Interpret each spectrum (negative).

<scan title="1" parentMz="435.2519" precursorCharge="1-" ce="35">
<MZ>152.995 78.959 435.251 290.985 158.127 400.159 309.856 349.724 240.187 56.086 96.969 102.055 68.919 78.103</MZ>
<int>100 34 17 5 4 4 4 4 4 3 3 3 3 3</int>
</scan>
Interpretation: [M-H]- of LPA 18:1, C21H41O7P. A better scan would help confirm this. Retention time: 11.7 min.
Annotated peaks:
  78.959 O3P-
  152.995 C3H6O5P-
  435.251 precursor

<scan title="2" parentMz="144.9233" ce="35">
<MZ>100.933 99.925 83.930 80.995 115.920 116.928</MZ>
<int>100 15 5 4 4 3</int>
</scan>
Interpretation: Reads as inorganic or metal-containing ion. Retention time: 11.6 min.

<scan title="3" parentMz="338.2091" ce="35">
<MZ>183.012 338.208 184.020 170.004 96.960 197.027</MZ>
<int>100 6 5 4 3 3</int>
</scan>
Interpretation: Ion formula C16H33O5S-; adduct and structure open. The selected precursor is its M+1 isotope peak. Retention time: 11.5 min.

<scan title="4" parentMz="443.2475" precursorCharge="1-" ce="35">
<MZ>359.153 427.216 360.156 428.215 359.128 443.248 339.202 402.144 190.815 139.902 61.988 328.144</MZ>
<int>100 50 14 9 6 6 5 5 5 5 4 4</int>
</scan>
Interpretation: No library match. Candidate ion formulas, none certain: C23H39O6S-, score 0.34. Retention time: 11.6 min.

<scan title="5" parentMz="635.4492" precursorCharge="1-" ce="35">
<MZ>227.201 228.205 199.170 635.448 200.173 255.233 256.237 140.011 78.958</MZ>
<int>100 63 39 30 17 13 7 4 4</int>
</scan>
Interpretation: [M-H]- of PE 28:0, C33H66NO8P. The selected precursor is its M+1 isotope peak. Retention time: 11.4 min.

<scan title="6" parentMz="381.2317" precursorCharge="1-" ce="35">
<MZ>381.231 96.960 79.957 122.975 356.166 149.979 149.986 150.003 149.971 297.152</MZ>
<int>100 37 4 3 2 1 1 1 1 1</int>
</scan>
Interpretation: Tentatively 2-(2-tetradecoxyethoxy)ethyl hydrogen sulfate, CCCCCCCCCCCCCCOCCOCCOS(=O)(=O)O or a related isomer (C18H38O6S, [M-H]-). Class: Organic sulfuric acids and derivatives. Retention time: 11.7 min.
Possible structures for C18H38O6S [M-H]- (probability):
  2-(2-tetradecoxyethoxy)ethyl hydrogen sulfate, CCCCCCCCCCCCCCOCCOCCOS(=O)(=O)O (58%)
  not listed (42%)
Annotated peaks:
  96.960 HO4S-
  122.975 C2H3O4S-
  381.231 precursor

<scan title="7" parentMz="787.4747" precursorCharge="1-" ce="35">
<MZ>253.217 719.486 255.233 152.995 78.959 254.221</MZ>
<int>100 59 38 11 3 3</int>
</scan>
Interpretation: Ion formula probably C39H73NaO12P-. Retention time: 11.5 min.
Annotated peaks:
  253.217 C16H29O2-
  255.233 C16H31O2-
  719.486 C38H72O10P- loss of CHNaO2

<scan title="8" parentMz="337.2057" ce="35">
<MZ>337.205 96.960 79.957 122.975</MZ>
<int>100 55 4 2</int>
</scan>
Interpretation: [M-H]- of C16H34O5S; probably 2-tetradecoxyethyl hydrogen sulfate, CCCCCCCCCCCCCCOCCOS(=O)(=O)O or a near isomer. Class: Organic sulfuric acids and derivatives. Retention time: 11.5 min.
Possible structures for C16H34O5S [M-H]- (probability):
  2-tetradecoxyethyl hydrogen sulfate, CCCCCCCCCCCCCCOCCOS(=O)(=O)O (79%)
  not listed (21%)
Annotated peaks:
  96.960 HO4S-
  122.975 C2H3O4S-
  337.205 precursor

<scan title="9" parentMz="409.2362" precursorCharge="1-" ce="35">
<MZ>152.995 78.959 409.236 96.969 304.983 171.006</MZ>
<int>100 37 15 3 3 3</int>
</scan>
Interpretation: Likely the lipid LPA 16:0 (C19H39O7P, [M-H]-). Retention time: 11.4 min.
Annotated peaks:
  78.959 O3P-
  152.995 C3H6O5P-
  409.236 precursor

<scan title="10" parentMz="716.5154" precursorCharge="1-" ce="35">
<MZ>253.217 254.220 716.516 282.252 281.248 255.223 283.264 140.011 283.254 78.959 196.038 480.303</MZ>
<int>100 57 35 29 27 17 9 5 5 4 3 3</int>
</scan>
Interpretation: Likely the lipid PE 34:2 (C39H74NO8P, [M-H]-). The selected precursor is its M+2 isotope peak. Retention time: 11.8 min.

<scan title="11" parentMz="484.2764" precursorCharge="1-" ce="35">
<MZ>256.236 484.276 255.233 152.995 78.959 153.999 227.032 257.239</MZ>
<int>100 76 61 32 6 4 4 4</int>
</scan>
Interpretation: Ion formula C22H44O9P-; adduct and structure open. The selected precursor is its M+1 isotope peak. Retention time: 11.5 min.

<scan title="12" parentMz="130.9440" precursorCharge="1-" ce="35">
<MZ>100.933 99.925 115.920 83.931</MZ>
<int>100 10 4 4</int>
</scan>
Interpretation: Reads as inorganic or metal-containing ion. Retention time: 11.6 min.

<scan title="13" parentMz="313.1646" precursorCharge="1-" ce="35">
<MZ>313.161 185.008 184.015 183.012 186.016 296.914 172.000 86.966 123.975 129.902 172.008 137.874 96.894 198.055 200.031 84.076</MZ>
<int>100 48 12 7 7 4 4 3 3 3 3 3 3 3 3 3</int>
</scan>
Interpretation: Ion formula probably C17H27O3S-. The selected precursor is its M+2 isotope peak. Retention time: 11.7 min.

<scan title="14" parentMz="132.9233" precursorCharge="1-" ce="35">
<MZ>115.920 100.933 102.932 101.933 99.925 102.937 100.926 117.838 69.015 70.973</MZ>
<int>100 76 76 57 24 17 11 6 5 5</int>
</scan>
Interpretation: Reads as inorganic or metal-containing ion. Retention time: 11.6 min.

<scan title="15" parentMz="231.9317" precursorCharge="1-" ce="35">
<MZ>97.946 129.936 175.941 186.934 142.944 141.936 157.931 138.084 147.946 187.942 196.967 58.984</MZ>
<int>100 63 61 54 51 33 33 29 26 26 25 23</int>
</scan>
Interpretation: Reads as inorganic or metal-containing ion. Retention time: 11.4 min.

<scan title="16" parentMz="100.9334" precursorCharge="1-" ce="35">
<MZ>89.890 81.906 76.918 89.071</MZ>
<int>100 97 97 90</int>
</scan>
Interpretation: Reads as inorganic or metal-containing ion. Retention time: 11.5 min.

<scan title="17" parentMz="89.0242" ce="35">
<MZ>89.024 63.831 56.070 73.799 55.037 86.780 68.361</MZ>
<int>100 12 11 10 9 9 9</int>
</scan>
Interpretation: Ion formula probably C3H5O3-. May be an in-source fragment. Retention time: 11.4 min.

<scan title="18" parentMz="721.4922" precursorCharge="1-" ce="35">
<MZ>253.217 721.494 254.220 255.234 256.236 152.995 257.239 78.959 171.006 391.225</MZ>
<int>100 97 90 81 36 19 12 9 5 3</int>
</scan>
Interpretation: Ion formula probably C38H72O10P-. The selected precursor is its M+2 isotope peak. Retention time: 11.5 min.

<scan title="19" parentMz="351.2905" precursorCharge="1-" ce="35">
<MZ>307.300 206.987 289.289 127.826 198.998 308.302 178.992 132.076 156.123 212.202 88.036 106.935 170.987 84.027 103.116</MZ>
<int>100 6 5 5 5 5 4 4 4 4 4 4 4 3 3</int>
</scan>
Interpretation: Ion formula C22H39O3-; adduct and structure open. A better scan would help confirm this. Retention time: 11.5 min.
Annotated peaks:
  289.289 C21H37- loss of CH2O3
  307.300 C21H39O- loss of CO2

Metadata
Species: Vibrio cholerae
Mass spectrometer: Thermo Fusion Orbitrap
Sample: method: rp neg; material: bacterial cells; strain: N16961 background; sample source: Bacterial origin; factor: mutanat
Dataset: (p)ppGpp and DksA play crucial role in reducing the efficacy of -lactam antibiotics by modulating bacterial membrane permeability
